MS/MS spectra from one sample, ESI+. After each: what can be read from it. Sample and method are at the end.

{"spectrum_id": "F1", "z": "1+", "parent_mz": 587.4879, "mzs": [55.0544, 67.0543, 69.0699, 81.0699, 83.0855, 95.0854, 97.1012, 263.2370, 281.2477, 317.2689], "intensities": [50, 31, 59, 58, 57, 46, 51, 41, 100, 29], "ann": ["C4H7+", "C5H7+", "C5H9+", "C6H9+", "C6H11+", "C7H11+", "C7H13+", "C18H31O+", "C18H33O2+", "C18H37O4+"]}
-> Tentative composition C34H67O7+. Likely class: Fatty Acyls. Confidence 0.89. Observed at 7.6 min.

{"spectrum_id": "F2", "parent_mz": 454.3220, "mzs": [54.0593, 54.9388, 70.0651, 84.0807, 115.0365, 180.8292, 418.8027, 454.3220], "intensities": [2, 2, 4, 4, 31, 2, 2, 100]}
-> Fragments with one fitting formula: 84.0807 C5H10N+, 70.0651 C4H8N+. Observed at 8.2 min.

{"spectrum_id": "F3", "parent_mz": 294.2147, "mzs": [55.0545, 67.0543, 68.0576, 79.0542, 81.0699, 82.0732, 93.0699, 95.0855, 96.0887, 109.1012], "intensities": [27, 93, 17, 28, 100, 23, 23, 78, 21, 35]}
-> Probably FA 18:4;O, C18H28O3, as [M+H]+. The selected precursor is its M+1 isotope peak. Confidence 0.71. Observed at 7.2 min.

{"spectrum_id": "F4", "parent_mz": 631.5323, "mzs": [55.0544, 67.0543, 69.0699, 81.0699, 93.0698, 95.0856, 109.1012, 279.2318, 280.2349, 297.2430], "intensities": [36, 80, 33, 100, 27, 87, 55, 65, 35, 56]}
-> Tentative formulas, best first: C37H75O5S+ (87% of fragment height). Fragments with one fitting formula: 109.1012 C8H13+, 95.0856 C7H11+, 93.0698 C7H9+, 81.0699 C6H9+, 69.0699 C5H9+, 67.0543 C5H7+, 55.0544 C4H7+. Observed at 8.2 min.

{"spectrum_id": "F5", "z": "1+", "parent_mz": 553.4828, "mzs": [55.0544, 67.0543, 69.0699, 79.0541, 81.0699, 93.0699, 95.0854, 109.1011, 279.2321, 553.4841], "intensities": [20, 76, 23, 23, 100, 21, 92, 36, 21, 66], "ann": ["C4H7+", "C5H7+", "C5H9+", "C6H7+", "C6H9+", "C7H9+", "C7H11+", "C8H13+", "C18H31O2+", "precursor"]}
-> Tentative composition C34H65O5+. Observed at 9.3 min.

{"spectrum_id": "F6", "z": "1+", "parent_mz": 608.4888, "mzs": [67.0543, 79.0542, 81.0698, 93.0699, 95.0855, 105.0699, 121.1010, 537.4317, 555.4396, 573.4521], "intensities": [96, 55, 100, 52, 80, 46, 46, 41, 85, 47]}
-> Tentative formulas, best first: C36H66NO6+ (100% of fragment height). Assuming C36H66NO6+: assigned ions: 573.4521 C36H61O5+, 555.4396 C36H59O4+, 537.4317 C36H57O3+, 121.1010 C9H13+, 105.0699 C8H9+, 95.0855 C7H11+, 93.0699 C7H9+, 81.0698 C6H9+, 79.0542 C6H7+, 67.0543 C5H7+. Mass differences fit H2O + NH3 to 573.4521. Observed at 8.8 min.

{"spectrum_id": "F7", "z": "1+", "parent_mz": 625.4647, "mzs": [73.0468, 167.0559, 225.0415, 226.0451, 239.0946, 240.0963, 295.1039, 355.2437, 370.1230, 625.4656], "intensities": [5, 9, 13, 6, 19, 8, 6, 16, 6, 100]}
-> Ion formula C34H66NaO8+; adduct and structure open. Another ion of the same compound would help confirm this. Observed at 7.1 min.

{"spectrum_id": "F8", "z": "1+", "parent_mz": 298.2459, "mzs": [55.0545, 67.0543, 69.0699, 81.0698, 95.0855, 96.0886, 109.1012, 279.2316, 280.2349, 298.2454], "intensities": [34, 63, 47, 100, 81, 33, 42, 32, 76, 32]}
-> Ion formula C18H33O3+; adduct and structure open. The selected precursor is its M+1 isotope peak. Confidence 0.98. Observed at 7.7 min.

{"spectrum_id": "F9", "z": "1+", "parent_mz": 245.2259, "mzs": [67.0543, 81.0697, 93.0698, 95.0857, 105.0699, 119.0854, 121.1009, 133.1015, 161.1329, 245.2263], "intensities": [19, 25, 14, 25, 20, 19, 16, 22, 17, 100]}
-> Fragments with one fitting formula: 161.1329 C12H17+, 133.1015 C10H13+, 121.1009 C9H13+, 119.0854 C9H11+, 105.0699 C8H9+, 95.0857 C7H11+, 93.0698 C7H9+, 81.0697 C6H9+, 67.0543 C5H7+. Observed at 8.6 min.

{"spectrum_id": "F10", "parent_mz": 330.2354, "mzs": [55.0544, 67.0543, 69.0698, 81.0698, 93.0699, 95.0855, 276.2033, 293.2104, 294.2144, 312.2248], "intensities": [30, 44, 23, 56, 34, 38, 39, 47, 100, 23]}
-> Ion formula C18H33O5+; adduct and structure open. The selected precursor is its M+1 isotope peak. Confidence 0.94. Observed at 5.4 min.

{"spectrum_id": "F11", "z": "1+", "parent_mz": 575.4669, "mzs": [55.0545, 67.0543, 79.0542, 81.0698, 93.0699, 95.0855, 121.1010, 521.4362, 539.4482, 557.4567], "intensities": [47, 78, 49, 100, 63, 82, 46, 48, 42, 58], "ann": ["C4H7+", "C5H7+", "C6H7+", "C6H9+", "C7H9+", "C7H11+", "C9H13+", "C36H57O2+ (loss of 3 H2O)", "C36H59O3+ (loss of 2 H2O)", "C36H61O4+ (loss of H2O)"]}
-> Tentative composition C36H63O5+. Observed at 9.4 min.

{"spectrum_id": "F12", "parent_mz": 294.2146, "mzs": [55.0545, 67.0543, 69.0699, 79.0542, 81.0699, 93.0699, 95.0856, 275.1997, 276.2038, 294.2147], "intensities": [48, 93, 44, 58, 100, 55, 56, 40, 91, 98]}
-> Ion formula C18H29O3+; adduct and structure open. Likely class: Fatty Acyls. The selected precursor is its M+1 isotope peak. Confidence 0.98. Observed at 6.2 min.

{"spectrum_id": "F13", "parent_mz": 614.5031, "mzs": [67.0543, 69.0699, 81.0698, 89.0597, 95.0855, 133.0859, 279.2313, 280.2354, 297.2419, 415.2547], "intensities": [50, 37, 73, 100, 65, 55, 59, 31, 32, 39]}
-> Fragments with one fitting formula: 133.0859 C6H13O3+, 95.0855 C7H11+, 89.0597 C4H9O2+, 81.0698 C6H9+, 69.0699 C5H9+, 67.0543 C5H7+. Observed at 8.4 min.

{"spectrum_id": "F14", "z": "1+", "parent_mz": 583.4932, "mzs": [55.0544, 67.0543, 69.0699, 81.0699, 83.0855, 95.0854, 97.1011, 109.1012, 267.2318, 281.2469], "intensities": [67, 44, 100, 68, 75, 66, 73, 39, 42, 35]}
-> Tentative formulas, best first: C35H67O6+ (100% of fragment height). If right, neutral C35H66O6, [M+H]+. Assuming C35H67O6+: fragments: 281.2469 C18H33O2+, 267.2318 C17H31O2+, 109.1012 C8H13+, 97.1011 C7H13+, 95.0854 C7H11+, 83.0855 C6H11+, 81.0699 C6H9+, 69.0699 C5H9+, 67.0543 C5H7+, 55.0544 C4H7+. Observed at 8.8 min.

{"spectrum_id": "F15", "z": "1+", "parent_mz": 600.4830, "mzs": [67.0542, 69.0698, 81.0698, 93.0700, 95.0855, 121.1012, 135.1166, 253.2159, 277.2161, 295.2267], "intensities": [44, 36, 55, 35, 57, 52, 41, 46, 100, 39], "ann": ["C5H7+", "C5H9+", "C6H9+", "C7H9+", "C7H11+", "C9H13+", "C10H15+", "C16H29O2+", "C18H29O2+", "C18H31O3+"]}
-> C34H66NO7+; most likely C34H62O7 as [M+NH4]+. No structure assigned. Confidence 0.87. Observed at 8.4 min.

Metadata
Species: Mus musculus
Instrument: Q Exactive
Material: feces
Genotype: heterozygous Baat knockout
Extract: 70% methanol
Project: BAAT knockout mouse metabolome
